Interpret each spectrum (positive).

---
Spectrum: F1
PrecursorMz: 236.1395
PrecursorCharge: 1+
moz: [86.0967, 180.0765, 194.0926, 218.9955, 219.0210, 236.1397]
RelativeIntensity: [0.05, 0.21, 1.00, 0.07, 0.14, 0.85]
annotation: ["C5H12N+", "C8H10N3O2+ (C4H8 lost)", "C9H12N3O2+ (C3H6 lost)", null, null, "precursor"]
Best ion formula, uncertain: C12H18N3O2+. Elutes at 2.9 min.

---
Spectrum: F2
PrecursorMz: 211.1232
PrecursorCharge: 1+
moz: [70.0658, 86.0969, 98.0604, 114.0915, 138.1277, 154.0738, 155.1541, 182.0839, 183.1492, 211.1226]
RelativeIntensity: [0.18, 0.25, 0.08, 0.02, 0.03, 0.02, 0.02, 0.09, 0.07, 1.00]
Likely formula C14H14N2 ([M+H]+, ion C14H15N2+). Elutes at 3.0 min.

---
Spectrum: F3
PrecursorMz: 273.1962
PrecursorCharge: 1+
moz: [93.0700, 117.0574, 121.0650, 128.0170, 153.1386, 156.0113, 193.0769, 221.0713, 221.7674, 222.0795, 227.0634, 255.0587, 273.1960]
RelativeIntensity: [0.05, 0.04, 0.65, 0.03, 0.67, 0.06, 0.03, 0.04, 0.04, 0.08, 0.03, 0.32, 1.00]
annotation: ["C7H9+", null, "C8H9O+", null, "C9H17N2+", null, null, null, null, null, null, null, "precursor"]
Best ion formula, uncertain: C17H25N2O+. Elutes at 3.0 min.

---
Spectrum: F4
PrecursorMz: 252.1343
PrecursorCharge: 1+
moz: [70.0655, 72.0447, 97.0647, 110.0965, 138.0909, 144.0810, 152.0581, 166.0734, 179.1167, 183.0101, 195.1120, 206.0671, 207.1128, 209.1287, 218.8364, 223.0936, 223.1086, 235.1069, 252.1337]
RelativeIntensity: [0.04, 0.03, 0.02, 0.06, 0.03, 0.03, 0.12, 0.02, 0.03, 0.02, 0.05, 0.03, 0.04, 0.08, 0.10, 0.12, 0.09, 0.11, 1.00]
annotation: ["C4H8N+", "C3H6NO+", "C6H9O+", "C7H12N+", "C8H12NO+", "C10H10N+", "C7H8N2O2+•", "C8H10N2O2+•", null, null, null, null, "C11H15N2O2+ (CH3NO lost)", "C11H17N2O2+ (HNCO lost)", null, null, "C11H15N2O3+ (CH3N lost)", null, "precursor"]
Likely formula C12H17N3O3 ([M+H]+, ion C12H18N3O3+). A better scan would help confirm this. Elutes at 3.1 min.

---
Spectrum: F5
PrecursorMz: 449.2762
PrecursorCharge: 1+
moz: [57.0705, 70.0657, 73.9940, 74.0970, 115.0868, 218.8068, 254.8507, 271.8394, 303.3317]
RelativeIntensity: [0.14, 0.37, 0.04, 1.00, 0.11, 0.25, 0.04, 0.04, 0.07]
Low-mass fragments fit 115.0868 C5H11N2O+, 74.0970 C4H12N+, 70.0657 C4H8N+. No confident formula. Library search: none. Elutes at 3.1 min.

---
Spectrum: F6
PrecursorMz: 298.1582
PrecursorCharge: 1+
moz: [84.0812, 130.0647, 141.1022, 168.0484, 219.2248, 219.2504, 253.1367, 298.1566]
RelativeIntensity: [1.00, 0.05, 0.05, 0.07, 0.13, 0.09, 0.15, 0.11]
Losses from the precursor: CH3NO to 253.1367. Formula candidates: C14H24N3O2S+, score 0.67. If right, neutral C14H23N3O2S, [M+H]+. If C14H24N3O2S+: fragment formulas: 253.1367 C13H21N2OS+, 168.0484 C8H10NOS+, 141.1022 C7H13N2O+, 130.0647 C9H8N+, 84.0812 C5H10N+. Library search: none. Elutes at 3.1 min.

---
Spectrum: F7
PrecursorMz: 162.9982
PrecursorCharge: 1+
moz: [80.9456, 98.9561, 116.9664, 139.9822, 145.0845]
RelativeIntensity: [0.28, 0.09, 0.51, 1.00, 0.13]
Reads as inorganic or metal-containing ion. Elutes at 3.0 min.

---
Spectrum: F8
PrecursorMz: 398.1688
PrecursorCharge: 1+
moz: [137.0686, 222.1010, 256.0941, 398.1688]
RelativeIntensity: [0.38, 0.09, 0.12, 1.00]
annotation: ["C5H10N2NaO+", "C12H13N3Na+", null, "precursor"]
Best ion formula, uncertain: C19H25N3NaO5+. Elutes at 3.1 min.

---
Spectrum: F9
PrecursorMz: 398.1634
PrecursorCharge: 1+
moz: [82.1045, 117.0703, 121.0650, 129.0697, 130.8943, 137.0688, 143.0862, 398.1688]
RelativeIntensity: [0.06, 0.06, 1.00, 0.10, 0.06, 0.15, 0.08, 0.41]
Formula candidates: C19H28NO6S+, score 0.76. If right, neutral C19H27NO6S, [M+H]+. If C19H28NO6S+: main product ions: 143.0862 C11H11+, 129.0697 C10H9+, 121.0650 C8H9O+, 117.0703 C9H9+. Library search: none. Elutes at 3.0 min.

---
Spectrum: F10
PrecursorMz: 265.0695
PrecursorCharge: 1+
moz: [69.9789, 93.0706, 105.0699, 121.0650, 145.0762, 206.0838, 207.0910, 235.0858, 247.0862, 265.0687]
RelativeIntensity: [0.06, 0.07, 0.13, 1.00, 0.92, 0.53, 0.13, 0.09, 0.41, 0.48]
annotation: [null, null, "C8H9+", "C8H9O+", "C9H9N2+", null, null, null, null, "precursor"]
[M+Na]+ of C12H10N4O2, probably lumichrome, Cc1cc2nc3[nH]c(=O)[nH]c(=O)c3nc2cc1C. Likely class: Pteridines and derivatives. Another ion of the same compound would help confirm this. Elutes at 2.9 min.

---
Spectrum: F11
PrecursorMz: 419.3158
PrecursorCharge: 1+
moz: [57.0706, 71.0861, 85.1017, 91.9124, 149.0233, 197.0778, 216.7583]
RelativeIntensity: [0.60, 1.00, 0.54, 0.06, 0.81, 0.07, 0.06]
annotation: ["C4H9+", "C5H11+", "C6H13+", null, "C8H5O3+", null, null]
Likely formula C26H42O4 ([M+H]+, ion C26H43O4+). Likely class: Benzene and substituted derivatives. Elutes at 3.0 min.
Possible structures for C26H42O4 [M+H]+ (probability): Diisononyl phthalate, CC(C)CCCCCCOC(=O)c1ccccc1C(=O)OCCCCCCC(C)C, p=0.30; Bis(3,5,5-trimethylhexyl) phthalate, CC(CCOC(=O)c1ccccc1C(=O)OCCC(C)CC(C)(C)C)CC(C)(C)C, p=0.05; bis(2,4-dimethylheptyl) benzene-1,2-dicarboxylate, CCCC(C)CC(C)COC(=O)c1ccccc1C(=O)OCC(C)CC(C)CCC, p=0.03; not listed, p=0.62

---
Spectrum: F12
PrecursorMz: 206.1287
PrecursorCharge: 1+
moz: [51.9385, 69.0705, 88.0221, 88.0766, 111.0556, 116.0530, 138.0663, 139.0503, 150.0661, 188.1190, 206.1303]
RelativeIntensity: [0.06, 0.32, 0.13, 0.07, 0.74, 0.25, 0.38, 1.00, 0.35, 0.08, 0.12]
annotation: [null, "C5H9+", null, "C4H10NO+", "C5H7N2O+ (C6H9N lost)", null, "C6H8N3O+ (C5H8 lost)", null, "C7H8N3O+ (C4H8 lost)", "C11H14N3+ (H2O lost)", "precursor"]
Likely formula C11H15N3O ([M+H]+, ion C11H16N3O+). Elutes at 2.9 min.
Possible structures for C11H15N3O [M+H]+ (probability): 5-methyl-N-[(E)-pent-3-enyl]pyrazine-2-carboxamide, CC=CCCNC(=O)c1cnc(C)cn1, p=0.24; N-(1-cyclopropylethyl)-5-methylpyrazine-2-carboxamide, Cc1cnc(C(=O)NC(C)C2CC2)cn1, p=0.04; not listed, p=0.72

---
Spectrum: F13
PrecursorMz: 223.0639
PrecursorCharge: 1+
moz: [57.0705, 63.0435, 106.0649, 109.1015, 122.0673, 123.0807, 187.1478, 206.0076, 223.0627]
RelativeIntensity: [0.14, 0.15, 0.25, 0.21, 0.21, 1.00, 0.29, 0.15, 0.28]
Low-mass fragments fit 106.0649 C7H8N+. No confident formula. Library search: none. Elutes at 3.2 min.

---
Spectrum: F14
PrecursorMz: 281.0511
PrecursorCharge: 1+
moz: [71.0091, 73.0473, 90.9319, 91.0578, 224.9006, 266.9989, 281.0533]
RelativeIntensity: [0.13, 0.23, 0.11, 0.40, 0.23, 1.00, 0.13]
Reads as siloxane background ion. Elutes at 3.1 min.

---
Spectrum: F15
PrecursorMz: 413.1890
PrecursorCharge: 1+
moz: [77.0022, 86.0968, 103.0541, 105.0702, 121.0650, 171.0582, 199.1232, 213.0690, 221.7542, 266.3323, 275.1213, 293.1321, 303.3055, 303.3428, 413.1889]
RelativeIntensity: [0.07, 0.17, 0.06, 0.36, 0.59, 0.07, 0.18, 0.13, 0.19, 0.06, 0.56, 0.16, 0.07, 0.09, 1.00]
annotation: [null, "C5H12N+", "C8H7+", "C8H9+", "C8H9O+", "C7H11N2OS+", "C13H15N2+", "C9H13N2O2S+", null, null, "C15H19N2OS+", "C15H21N2O2S+", null, null, "precursor"]
Best ion formula, uncertain: C23H29N2O3S+. Elutes at 3.1 min.

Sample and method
Source: Escherichia coli
MS platform: Q Exactive HF
Preparation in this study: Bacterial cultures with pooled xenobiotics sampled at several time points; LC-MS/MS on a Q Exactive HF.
Time: time point 7
Method: Q Exactive HF
Study: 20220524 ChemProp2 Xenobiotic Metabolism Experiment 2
